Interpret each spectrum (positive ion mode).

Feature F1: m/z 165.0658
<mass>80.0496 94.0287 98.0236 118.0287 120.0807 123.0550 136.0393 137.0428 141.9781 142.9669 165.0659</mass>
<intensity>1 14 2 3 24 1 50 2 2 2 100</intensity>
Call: Tentatively O=C1CCNC(=O)c2[nH]ccc21 (C8H8N2O2, [M+H]+). Confidence 0.53. tR 0.6 min.
Assigned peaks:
- 94.0287 = C5H4NO+ loss of C3H5NO
- 118.0287 = C7H4NO+ loss of CH5NO
- 136.0393 = C7H6NO2+ loss of CH3N
- 165.0659 = precursor
Possible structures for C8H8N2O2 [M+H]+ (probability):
- O=C1CCNC(=O)c2[nH]ccc21 0.53
- 6-(1H-pyrrol-2-yl)-2,3-dihydro-1,3-oxazin-4-one, O=C1C=C(c2ccc[nH]2)OCN1 0.04
- 1,5,6,7-tetrahydropyrrolo[3,2-c]azepine-4,8-dione, O=C1NCCC(=O)c2[nH]ccc21 0.04
- other 0.39

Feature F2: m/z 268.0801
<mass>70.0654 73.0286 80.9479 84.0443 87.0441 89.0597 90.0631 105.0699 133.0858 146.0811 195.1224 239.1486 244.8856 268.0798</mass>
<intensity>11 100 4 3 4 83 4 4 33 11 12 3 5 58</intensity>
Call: Ion formula C11H11N5NaO2+; adduct and structure open. This ion alone may not settle the call. tR 0.9 min.

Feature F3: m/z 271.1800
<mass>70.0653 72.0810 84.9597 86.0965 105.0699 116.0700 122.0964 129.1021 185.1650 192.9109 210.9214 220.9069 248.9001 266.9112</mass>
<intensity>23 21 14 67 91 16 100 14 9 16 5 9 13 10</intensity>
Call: C17H23N2O+; most likely C17H22N2O as [M+H]+. No structure assigned. Confidence 0.87. tR 0.7 min.
Assigned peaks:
- 70.0653 = C4H8N+
- 72.0810 = C4H10N+
- 86.0965 = C5H12N+
- 105.0699 = C8H9+
- 122.0964 = C8H12N+
- 129.1021 = C6H13N2O+

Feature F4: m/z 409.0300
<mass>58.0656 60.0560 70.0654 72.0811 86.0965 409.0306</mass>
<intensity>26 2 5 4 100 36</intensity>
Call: Tentative formulas, best first: C11H15N4O9P2+ (87% of fragment height). The first would be C11H14N4O9P2 as [M+H]+. Assuming C11H15N4O9P2+: fragments: 86.0965 C5H12N+, 72.0811 C4H10N+, 70.0654 C4H8N+, 58.0656 C3H8N+. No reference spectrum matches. tR 1.0 min.

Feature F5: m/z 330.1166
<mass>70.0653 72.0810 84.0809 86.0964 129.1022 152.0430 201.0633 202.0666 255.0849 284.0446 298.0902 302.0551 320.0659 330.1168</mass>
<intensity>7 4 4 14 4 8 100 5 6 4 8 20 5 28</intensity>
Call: C13H17N5NaO4+; most likely C13H17N5O4 as [M+Na]+. No structure assigned. This ion alone may not settle the call. Confidence 0.72. tR 0.5 min.
Assigned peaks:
- 70.0653 = C4H8N+
- 84.0809 = C5H10N+
- 86.0964 = C5H12N+
- 129.1022 = C6H13N2O+
- 152.0430 = C4H7N3NaO2+
- 201.0633 = C9H10N2NaO2+
- 255.0849 = C11H12N4NaO2+ loss of C2H5NO2
- 298.0902 = C12H13N5NaO3+ loss of CH4O
- 330.1168 = precursor

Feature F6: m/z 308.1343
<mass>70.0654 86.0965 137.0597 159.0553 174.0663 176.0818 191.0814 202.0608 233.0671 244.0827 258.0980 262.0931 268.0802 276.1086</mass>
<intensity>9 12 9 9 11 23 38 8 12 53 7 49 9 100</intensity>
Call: C13H18N5O4+; most likely C13H17N5O4 as [M+H]+. No structure assigned. Confidence 0.78. tR 0.5 min.
Assigned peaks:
- 70.0654 = C4H8N+
- 86.0965 = C5H12N+
- 137.0597 = C8H9O2+
- 159.0553 = C9H7N2O+
- 174.0663 = C9H8N3O+
- 176.0818 = C9H10N3O+
- 191.0814 = C10H11N2O2+
- 202.0608 = C10H8N3O2+
- 233.0671 = C10H9N4O3+ loss of C3H9NO
- 244.0827 = C11H10N5O2+ loss of C2H8O2
- 258.0980 = C12H12N5O2+ loss of CH6O2
- 262.0931 = C11H12N5O3+ loss of C2H6O
- 276.1086 = C12H14N5O3+ loss of CH4O

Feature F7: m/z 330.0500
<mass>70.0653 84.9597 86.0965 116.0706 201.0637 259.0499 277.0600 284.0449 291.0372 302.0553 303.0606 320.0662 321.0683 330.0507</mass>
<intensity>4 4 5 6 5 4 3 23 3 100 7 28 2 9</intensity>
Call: Mass differences fit CO to 302.0553, CH2O2 to 284.0449. Low-mass fragments fit 116.0706 C5H10NO2+, 86.0965 C5H12N+. No formula scored well. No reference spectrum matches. tR 0.8 min.

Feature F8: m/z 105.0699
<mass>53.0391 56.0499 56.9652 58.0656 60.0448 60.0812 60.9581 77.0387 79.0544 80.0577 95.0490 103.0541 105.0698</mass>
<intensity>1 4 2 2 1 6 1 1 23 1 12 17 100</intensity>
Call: Ion formula C8H9+; adduct and structure open. tR 0.8 min.

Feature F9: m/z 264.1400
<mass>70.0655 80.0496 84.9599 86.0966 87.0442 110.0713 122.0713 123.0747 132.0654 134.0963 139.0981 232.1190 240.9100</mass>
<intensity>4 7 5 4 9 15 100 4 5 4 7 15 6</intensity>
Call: Low-mass fragments fit 80.0496 C5H6N+. No formula scored well. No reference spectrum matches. tR 1.0 min.

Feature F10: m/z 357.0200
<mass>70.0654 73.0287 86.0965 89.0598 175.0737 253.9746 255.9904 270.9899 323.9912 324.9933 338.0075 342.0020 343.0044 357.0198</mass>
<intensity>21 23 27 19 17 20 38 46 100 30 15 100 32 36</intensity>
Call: C15H12Cl2FN2O3+; most likely C15H11Cl2FN2O3 as [M+H]+. No structure assigned. tR 1.0 min.

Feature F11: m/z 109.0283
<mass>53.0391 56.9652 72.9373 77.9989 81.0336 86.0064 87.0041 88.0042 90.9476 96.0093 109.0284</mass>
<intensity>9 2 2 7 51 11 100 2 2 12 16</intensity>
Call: Ion formula C6H5O2+; adduct and structure open. Some main peaks are unassigned, so the spectrum may be mixed. tR 0.8 min.

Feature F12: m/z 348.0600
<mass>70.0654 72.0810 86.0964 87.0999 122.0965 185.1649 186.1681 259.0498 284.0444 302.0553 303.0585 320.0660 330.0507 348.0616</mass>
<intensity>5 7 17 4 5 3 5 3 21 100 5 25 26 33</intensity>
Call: Ion formula probably C15H14ClF3NO3+. Confidence 0.59. tR 0.7 min.
Assigned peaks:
- 70.0654 = C4H8N+
- 72.0810 = C4H10N+
- 86.0964 = C5H12N+
- 122.0965 = C8H12N+
- 284.0444 = C14H10ClF3N+ loss of CH2O2 + H2O
- 302.0553 = C14H12ClF3NO+ loss of CH2O2
- 320.0660 = C14H14ClF3NO2+ loss of CO
- 330.0507 = C15H12ClF3NO2+ loss of H2O
- 348.0616 = precursor

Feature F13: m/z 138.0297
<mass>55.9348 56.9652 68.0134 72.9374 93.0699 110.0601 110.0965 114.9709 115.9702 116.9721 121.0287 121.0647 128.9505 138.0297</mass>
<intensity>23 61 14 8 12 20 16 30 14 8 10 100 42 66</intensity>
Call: Low-mass fragments fit 68.0134 C3H2NO+. No formula scored well. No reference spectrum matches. tR 0.6 min.

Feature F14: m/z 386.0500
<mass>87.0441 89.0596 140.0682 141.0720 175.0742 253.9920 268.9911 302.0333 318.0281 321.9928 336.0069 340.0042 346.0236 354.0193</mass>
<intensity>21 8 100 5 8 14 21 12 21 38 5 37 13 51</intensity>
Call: Low-mass fragments fit 89.0596 C4H9O2+, 87.0441 C4H7O2+. No formula scored well. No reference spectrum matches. tR 0.9 min.

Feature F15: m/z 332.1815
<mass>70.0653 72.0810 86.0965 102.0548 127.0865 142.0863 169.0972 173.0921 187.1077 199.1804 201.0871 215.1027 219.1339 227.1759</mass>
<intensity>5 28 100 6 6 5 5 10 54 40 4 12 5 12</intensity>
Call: [M+H]+ of C14H25N3O6; a weak lead is Asp-Val-Val, CC(C)C(NC(=O)C(NC(=O)C(N)CC(=O)O)C(C)C)C(=O)O or something close to it. Class: Polypeptides. Confidence 0.60. tR 1.0 min.
Assigned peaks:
- 70.0653 = C4H8N+
- 72.0810 = C4H10N+
- 86.0965 = C5H12N+
- 102.0548 = C4H8NO2+
- 127.0865 = C6H11N2O+
- 142.0863 = C7H12NO2+
- 169.0972 = C8H13N2O2+
- 173.0921 = C7H13N2O3+
- 187.1077 = C8H15N2O3+
- 199.1804 = C11H23N2O+
- 215.1027 = C9H15N2O4+
- 219.1339 = C9H19N2O4+
- 227.1759 = C12H23N2O2+
Possible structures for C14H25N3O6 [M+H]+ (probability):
- Asp-Val-Val, CC(C)C(NC(=O)C(NC(=O)C(N)CC(=O)O)C(C)C)C(=O)O 0.60
- other 0.40

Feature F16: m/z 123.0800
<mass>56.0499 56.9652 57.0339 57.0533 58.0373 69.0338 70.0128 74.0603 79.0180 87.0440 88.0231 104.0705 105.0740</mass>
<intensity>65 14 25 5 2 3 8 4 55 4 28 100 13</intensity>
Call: C8H11O+; most likely C8H10O as [M+H]+. No structure assigned. Some main peaks are unassigned, so the spectrum may be mixed. tR 0.5 min.

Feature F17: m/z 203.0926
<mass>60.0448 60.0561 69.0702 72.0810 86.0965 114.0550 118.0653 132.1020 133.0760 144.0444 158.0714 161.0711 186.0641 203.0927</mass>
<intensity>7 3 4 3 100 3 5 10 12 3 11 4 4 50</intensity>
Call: C10H11N4O+; most likely C10H10N4O as [M+H]+. No structure assigned. Some main peaks are unassigned, so the spectrum may be mixed. tR 0.6 min.

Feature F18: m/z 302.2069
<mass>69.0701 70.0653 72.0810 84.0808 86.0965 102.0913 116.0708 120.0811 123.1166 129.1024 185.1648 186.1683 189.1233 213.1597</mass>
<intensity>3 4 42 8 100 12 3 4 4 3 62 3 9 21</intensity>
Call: [M+H]+ of C14H27N3O4; a weak lead is Ile-Val-Ala, CCC(C)C(N)C(=O)NC(C(=O)NC(C)C(=O)O)C(C)C or something close to it. Class: Polypeptides. Confidence 0.51. tR 0.6 min.
Assigned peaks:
- 72.0810 = C4H10N+
- 84.0808 = C5H10N+
- 86.0965 = C5H12N+
- 102.0913 = C5H12NO+
- 185.1648 = C10H21N2O+
- 189.1233 = C8H17N2O3+
- 213.1597 = C11H21N2O2+ loss of C3H7NO2
Possible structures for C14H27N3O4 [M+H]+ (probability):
- Ile-Val-Ala, CCC(C)C(N)C(=O)NC(C(=O)NC(C)C(=O)O)C(C)C 0.24
- Val-Ile-Ala, CCC(C)C(NC(=O)C(N)C(C)C)C(=O)NC(C)C(=O)O 0.04
- Leu-Val-Ala, CC(C)CC(N)C(=O)NC(C(=O)NC(C)C(=O)O)C(C)C 0.03
- other 0.69

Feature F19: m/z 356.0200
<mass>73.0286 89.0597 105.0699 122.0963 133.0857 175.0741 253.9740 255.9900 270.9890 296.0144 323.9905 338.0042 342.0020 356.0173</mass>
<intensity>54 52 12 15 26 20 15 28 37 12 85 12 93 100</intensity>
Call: Low-mass fragments fit 122.0963 C8H12N+, 105.0699 C8H9+, 89.0597 C4H9O2+, 73.0286 C3H5O2+. Often a marker: 89.0597 (polyethylene glycol unit); isomers are possible. No formula scored well. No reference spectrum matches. tR 0.7 min.

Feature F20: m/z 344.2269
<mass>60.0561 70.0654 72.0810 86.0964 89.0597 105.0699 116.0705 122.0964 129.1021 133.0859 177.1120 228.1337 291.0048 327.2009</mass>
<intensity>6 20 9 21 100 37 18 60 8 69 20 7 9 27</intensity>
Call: Ion formula probably C14H34NO8+. Confidence 0.67. tR 0.7 min.
Assigned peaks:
- 89.0597 = C4H9O2+
- 105.0699 = C8H9+
- 133.0859 = C6H13O3+
- 177.1120 = C8H17O4+
- 327.2009 = C14H31O8+ loss of NH3

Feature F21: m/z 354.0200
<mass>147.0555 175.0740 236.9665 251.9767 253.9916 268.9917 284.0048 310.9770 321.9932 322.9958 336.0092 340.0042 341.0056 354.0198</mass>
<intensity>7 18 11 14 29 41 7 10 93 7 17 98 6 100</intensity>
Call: Mass differences fit H2O to 336.0092, CH4O to 321.9932. Tentative formulas, best first: C15H11Cl2FN3O2+ (93% of fragment height). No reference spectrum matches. tR 0.9 min.

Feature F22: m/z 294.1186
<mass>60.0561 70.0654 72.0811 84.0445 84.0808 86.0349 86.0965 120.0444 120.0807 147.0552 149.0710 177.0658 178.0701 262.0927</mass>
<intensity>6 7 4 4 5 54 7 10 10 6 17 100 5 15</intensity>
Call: Ion formula probably C11H20NO8+. This scan alone may not settle the call. Some main peaks are unassigned, so the spectrum may be mixed. tR 0.5 min.

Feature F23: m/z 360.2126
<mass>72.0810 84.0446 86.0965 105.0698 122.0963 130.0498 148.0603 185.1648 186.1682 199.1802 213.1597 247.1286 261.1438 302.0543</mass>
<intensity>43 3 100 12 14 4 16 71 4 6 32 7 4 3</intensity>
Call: [M+H]+ of C16H29N3O6; a weak lead is Ile-Val-Glu, CCC(C)C(N)C(=O)NC(C(=O)NC(CCC(=O)O)C(=O)O)C(C)C or something close to it. Class: Polypeptides. Confidence 0.51. tR 0.6 min.
Assigned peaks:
- 72.0810 = C4H10N+
- 86.0965 = C5H12N+
- 105.0698 = C8H9+
- 122.0963 = C8H12N+
- 130.0498 = C5H8NO3+
- 148.0603 = C5H10NO4+
- 185.1648 = C10H21N2O+
- 199.1802 = C11H23N2O+
- 213.1597 = C11H21N2O2+
- 247.1286 = C10H19N2O5+
Possible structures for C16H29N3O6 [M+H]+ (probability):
- Leu-Val-Glu, CC(C)CC(N)C(=O)NC(C(=O)NC(CCC(=O)O)C(=O)O)C(C)C 0.18
- Ile-Val-Glu, CCC(C)C(N)C(=O)NC(C(=O)NC(CCC(=O)O)C(=O)O)C(C)C 0.09
- Val-Leu-Glu, CC(C)CC(NC(=O)C(N)C(C)C)C(=O)NC(CCC(=O)O)C(=O)O 0.04
- other 0.69

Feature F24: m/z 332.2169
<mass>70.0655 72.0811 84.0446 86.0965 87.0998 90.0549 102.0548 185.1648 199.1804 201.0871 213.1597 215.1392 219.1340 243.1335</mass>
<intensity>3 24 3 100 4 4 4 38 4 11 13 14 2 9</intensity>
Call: [M+H]+ of C15H29N3O5; a weak lead is Leu-Val-Thr, CC(C)CC(N)C(=O)NC(C(=O)NC(C(=O)O)C(C)O)C(C)C or something close to it. Class: Polypeptides. Confidence 0.50. tR 0.6 min.
Assigned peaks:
- 72.0811 = C4H10N+
- 86.0965 = C5H12N+
- 185.1648 = C10H21N2O+
- 199.1804 = C11H23N2O+
- 201.0871 = C8H13N2O4+
- 213.1597 = C11H21N2O2+
- 215.1392 = C10H19N2O3+
- 243.1335 = C11H19N2O4+ loss of C4H11NO
Possible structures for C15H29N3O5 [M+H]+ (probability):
- Leu-Val-Thr, CC(C)CC(N)C(=O)NC(C(=O)NC(C(=O)O)C(C)O)C(C)C 0.09
- Val-Leu-Thr, CC(C)CC(NC(=O)C(N)C(C)C)C(=O)NC(C(=O)O)C(C)O 0.05
- Ile-Val-Thr, CCC(C)C(N)C(=O)NC(C(=O)NC(C(=O)O)C(C)O)C(C)C 0.04
- other 0.82

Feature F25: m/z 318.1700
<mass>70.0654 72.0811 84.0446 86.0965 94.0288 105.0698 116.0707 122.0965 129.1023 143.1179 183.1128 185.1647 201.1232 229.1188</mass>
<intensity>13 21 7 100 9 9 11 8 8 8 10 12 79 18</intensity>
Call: Low-mass fragments fit 143.1179 C7H15N2O+, 129.1023 C6H13N2O+, 122.0965 C8H12N+, 116.0707 C5H10NO2+, 105.0698 C8H9+, 86.0965 C5H12N+, 84.0446 C4H6NO+, 72.0811 C4H10N+, 70.0654 C4H8N+. Often a marker: 86.0965 (leucine or isoleucine immonium); isomers are possible. No formula scored well. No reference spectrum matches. tR 0.6 min.

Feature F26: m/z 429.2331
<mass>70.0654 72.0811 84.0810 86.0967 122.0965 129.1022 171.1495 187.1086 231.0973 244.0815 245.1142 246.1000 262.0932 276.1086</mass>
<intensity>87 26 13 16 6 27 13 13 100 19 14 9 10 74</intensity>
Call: Ion formula probably C19H33N4O7+. Confidence 0.80. tR 0.7 min.
Assigned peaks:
- 70.0654 = C4H8N+
- 72.0811 = C4H10N+
- 84.0810 = C5H10N+
- 86.0967 = C5H12N+
- 122.0965 = C8H12N+
- 129.1022 = C6H13N2O+
- 171.1495 = C9H19N2O+
- 187.1086 = C8H15N2O3+
- 231.0973 = C9H15N2O5+
- 244.0815 = C10H14NO6+
- 245.1142 = C10H17N2O5+
- 262.0932 = C10H16NO7+
- 276.1086 = C11H18NO7+

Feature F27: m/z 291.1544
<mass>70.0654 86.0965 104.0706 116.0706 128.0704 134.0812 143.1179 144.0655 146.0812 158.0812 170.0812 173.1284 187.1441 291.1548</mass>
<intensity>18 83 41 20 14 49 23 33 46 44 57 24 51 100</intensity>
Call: Ion formula probably C12H23N2O6+. Confidence 0.63. tR 0.5 min.
Assigned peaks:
- 70.0654 = C4H8N+
- 86.0965 = C5H12N+
- 104.0706 = C4H10NO2+
- 116.0706 = C5H10NO2+
- 128.0704 = C6H10NO2+
- 134.0812 = C5H12NO3+
- 143.1179 = C7H15N2O+
- 144.0655 = C6H10NO3+
- 146.0812 = C6H12NO3+
- 158.0812 = C7H12NO3+
- 170.0812 = C8H12NO3+
- 173.1284 = C8H17N2O2+
- 187.1441 = C9H19N2O2+
- 291.1548 = precursor

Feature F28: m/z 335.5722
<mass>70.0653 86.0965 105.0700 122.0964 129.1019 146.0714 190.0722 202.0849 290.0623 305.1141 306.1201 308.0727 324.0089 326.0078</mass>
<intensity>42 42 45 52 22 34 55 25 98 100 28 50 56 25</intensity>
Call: Low-mass fragments fit 122.0964 C8H12N+, 105.0700 C8H9+, 86.0965 C5H12N+, 70.0653 C4H8N+. Often a marker: 86.0965 (leucine or isoleucine immonium), 70.0653 (proline immonium); isomers are possible. No formula scored well. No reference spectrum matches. tR 0.7 min.

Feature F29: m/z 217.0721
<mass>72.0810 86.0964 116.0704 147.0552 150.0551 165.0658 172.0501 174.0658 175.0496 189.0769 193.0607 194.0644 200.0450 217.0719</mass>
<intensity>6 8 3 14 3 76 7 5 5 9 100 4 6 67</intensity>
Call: Ion formula probably C10H9N4O2+. tR 0.5 min.

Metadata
Source given for the study: environmental samples
MS platform: Q Exactive
Preparation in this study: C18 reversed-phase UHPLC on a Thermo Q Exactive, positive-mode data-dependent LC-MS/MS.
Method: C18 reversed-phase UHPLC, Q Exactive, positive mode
Data set: EMP 500 Metabolomics
Repository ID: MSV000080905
